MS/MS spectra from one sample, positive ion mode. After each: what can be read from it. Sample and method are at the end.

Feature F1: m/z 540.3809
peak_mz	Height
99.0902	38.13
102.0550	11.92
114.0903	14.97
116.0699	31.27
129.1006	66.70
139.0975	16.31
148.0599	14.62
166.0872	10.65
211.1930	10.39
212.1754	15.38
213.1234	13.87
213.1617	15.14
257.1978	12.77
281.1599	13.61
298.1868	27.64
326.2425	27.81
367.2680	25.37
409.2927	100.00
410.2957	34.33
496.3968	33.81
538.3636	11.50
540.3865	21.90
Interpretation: C26H50N7O5+; most likely C26H49N7O5 as [M+H]+. No structure assigned. Retention time: 6.5 min.
Peak formulas, by exact mass: 540.3865 C26H50N7O5+ precursor | 496.3968 C25H50N7O3+ loss of CO2 | 326.2425 C17H32N3O3+ | 298.1868 C13H24N5O3+ | 213.1617 C16H21+ | 213.1234 C10H17N2O3+ | 212.1754 C11H22N3O+ | 166.0872 C9H12NO2+ | 139.0975 C6H11N4+ | 116.0699 C5H10NO2+ | 114.0903 C6H12NO+ | 102.0550 C4H8NO2+ | 99.0902 C5H11N2+

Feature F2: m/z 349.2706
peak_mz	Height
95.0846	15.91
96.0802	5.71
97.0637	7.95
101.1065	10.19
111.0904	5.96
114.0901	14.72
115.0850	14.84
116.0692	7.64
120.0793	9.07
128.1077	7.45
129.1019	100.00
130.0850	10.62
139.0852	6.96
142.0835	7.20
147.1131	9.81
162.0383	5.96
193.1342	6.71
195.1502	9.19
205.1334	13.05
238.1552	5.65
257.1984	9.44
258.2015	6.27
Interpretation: By mass alone: 116.0692 C5H10NO2+, 115.0850 C5H11N2O+, 101.1065 C5H13N2+. Retention time: 6.5 min.

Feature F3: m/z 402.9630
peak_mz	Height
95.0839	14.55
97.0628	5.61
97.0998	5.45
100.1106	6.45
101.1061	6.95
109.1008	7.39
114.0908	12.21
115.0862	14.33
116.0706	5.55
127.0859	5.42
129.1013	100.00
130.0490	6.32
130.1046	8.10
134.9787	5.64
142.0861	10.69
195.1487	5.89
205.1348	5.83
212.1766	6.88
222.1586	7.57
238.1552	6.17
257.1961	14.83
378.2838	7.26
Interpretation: By mass alone: 116.0706 C5H10NO2+, 115.0862 C5H11N2O+, 101.1061 C5H13N2+, 100.1106 C6H14N+, 97.0998 C7H13+. Retention time: 6.5 min.

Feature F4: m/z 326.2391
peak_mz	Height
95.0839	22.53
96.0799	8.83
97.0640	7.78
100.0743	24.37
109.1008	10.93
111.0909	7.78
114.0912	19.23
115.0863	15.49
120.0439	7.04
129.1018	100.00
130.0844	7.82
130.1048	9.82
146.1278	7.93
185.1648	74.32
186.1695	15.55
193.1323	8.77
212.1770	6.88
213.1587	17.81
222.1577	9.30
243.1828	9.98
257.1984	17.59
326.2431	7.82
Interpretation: By mass alone: 146.1278 C6H16N3O+, 115.0863 C5H11N2O+. Retention time: 6.5 min.

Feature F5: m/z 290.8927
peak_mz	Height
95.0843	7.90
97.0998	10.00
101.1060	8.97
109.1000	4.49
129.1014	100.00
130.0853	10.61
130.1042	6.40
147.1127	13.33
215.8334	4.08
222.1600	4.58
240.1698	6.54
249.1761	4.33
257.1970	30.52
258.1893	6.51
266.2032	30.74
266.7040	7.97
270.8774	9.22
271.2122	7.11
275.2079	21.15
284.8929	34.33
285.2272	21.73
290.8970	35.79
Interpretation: Unassigned. Retention time: 6.6 min.

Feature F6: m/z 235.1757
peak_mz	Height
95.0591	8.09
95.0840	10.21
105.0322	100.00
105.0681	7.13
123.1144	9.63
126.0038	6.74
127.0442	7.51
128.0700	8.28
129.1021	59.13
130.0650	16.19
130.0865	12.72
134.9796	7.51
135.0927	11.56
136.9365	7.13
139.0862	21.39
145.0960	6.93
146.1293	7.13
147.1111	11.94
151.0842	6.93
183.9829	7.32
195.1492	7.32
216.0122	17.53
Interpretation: By mass alone: 146.1293 C6H16N3O+. Retention time: 6.6 min.

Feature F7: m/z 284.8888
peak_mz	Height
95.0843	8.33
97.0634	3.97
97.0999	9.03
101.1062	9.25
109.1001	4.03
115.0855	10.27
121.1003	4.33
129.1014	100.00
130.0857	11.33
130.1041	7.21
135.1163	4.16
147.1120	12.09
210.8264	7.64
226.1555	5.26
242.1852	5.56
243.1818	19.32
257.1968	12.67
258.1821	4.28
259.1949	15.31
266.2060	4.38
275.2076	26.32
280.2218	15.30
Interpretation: Unassigned. Retention time: 6.6 min.

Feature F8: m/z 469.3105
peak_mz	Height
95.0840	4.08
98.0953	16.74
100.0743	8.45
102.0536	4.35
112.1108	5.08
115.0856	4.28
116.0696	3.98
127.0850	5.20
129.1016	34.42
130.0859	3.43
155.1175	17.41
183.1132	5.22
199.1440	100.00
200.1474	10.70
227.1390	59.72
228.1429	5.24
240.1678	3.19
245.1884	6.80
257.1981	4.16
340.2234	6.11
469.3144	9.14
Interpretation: C25H42N4NaO3+; most likely C25H42N4O3 as [M+Na]+. No structure assigned. This ion alone may not settle the call. Retention time: 6.6 min.
Peak formulas, by exact mass: 469.3144 C25H42N4NaO3+ precursor | 155.1175 C8H15N2O+ | 115.0856 C5H11N2O+ | 112.1108 C7H14N+ | 102.0536 C4H8NO2+ | 100.0743 C5H10NO+ | 98.0953 C6H12N+

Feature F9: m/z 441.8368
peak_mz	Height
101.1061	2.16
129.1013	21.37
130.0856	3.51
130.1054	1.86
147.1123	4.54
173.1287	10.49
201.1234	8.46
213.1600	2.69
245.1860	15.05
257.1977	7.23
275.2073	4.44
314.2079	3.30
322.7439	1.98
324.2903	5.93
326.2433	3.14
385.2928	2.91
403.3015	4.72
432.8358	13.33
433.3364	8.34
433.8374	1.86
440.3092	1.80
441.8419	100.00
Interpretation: By mass alone: 101.1061 C5H13N2+. Retention time: 6.6 min.

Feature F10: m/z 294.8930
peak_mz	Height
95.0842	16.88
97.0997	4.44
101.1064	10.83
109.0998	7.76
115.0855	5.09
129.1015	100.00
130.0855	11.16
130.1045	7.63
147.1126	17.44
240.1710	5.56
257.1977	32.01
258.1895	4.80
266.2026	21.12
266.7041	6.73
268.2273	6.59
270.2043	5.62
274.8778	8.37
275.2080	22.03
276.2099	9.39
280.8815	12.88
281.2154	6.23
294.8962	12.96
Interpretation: Unassigned. Retention time: 6.6 min.

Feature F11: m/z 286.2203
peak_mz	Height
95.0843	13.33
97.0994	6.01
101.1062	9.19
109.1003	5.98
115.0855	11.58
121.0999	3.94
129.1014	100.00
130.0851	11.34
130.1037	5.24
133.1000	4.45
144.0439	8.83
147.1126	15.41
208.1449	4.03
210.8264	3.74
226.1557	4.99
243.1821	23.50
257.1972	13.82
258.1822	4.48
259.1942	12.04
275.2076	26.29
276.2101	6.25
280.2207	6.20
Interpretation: By mass alone: 115.0855 C5H11N2O+, 101.1062 C5H13N2+, 97.0994 C7H13+. Retention time: 6.7 min.

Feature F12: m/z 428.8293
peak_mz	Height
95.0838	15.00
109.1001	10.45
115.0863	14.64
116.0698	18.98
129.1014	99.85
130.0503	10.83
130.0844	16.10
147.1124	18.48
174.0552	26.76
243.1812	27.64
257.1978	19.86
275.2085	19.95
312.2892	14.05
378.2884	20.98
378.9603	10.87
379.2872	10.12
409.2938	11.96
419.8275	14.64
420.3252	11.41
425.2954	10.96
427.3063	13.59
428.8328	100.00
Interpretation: By mass alone: 116.0698 C5H10NO2+, 115.0863 C5H11N2O+. Retention time: 6.7 min.

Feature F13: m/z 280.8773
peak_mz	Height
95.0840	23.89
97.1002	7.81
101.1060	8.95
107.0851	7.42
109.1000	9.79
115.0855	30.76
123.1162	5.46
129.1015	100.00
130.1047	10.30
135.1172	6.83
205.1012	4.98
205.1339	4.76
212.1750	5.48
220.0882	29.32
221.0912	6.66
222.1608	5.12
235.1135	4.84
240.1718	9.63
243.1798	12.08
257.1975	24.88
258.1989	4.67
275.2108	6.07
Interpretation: Unknown. Retention time: 6.7 min.

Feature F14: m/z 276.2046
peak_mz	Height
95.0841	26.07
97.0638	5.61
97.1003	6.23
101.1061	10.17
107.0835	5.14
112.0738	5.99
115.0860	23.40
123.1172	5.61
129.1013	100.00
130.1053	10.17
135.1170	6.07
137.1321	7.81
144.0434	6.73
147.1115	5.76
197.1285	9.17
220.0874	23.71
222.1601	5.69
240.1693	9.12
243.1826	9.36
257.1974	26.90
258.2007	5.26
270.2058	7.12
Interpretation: By mass alone: 135.1170 C10H15+, 123.1172 C9H15+, 115.0860 C5H11N2O+, 101.1061 C5H13N2+, 97.1003 C7H13+. Tentative formulas, best first: C16H26N3O+, score 0.14. Retention time: 6.7 min.

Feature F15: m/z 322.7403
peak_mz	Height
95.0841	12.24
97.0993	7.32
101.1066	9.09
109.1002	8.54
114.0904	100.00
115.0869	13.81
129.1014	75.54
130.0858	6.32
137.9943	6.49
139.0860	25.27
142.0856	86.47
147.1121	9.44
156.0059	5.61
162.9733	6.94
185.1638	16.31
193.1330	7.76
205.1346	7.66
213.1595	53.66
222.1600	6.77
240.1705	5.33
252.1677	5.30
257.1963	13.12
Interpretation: By mass alone: 115.0869 C5H11N2O+, 101.1066 C5H13N2+, 97.0993 C7H13+. Retention time: 6.7 min.

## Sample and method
Organism or sample type: Photorhabdus or Xenorhabdus
Acquired on: impact
Preparation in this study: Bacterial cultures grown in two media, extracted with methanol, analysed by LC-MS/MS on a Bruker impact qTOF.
Extract: methanol
Material: bacterial culture extract
Method: Bruker impact qTOF LC-MS/MS
Project: PhotoXeno Thai screen
Accession: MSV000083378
